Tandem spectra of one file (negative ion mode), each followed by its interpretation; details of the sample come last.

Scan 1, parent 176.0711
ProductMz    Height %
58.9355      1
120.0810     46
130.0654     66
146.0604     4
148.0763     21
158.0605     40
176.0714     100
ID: Neutral losses: H2O to 158.0605, CO to 148.0763, CH2O2 to 130.0654. No formula scored well. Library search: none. It comes off at 10 s.

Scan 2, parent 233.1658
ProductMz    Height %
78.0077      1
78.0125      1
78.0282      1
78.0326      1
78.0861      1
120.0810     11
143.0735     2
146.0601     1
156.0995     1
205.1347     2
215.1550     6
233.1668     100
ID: Likely formula C14H22N2O ([M-H]-, ion C14H21N2O-). It comes off at 10 s.

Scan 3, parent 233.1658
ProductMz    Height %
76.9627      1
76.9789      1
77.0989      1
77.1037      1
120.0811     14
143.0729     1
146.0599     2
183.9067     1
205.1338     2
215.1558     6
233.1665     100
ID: Likely formula C14H22N2O ([M-H]-, ion C14H21N2O-). It comes off at 86 s.

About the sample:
Organism: Homo sapiens
MS platform: Thermo Q Exactive HF hybrid Orbitrap
Run details: material: feces; clinical group: peanut allergic; chromatography: HILIC; SeQuant ZIC-pHILIC (150 x 2.1 mm,5um); allergic infant: Allergic 8 yrs
Dataset: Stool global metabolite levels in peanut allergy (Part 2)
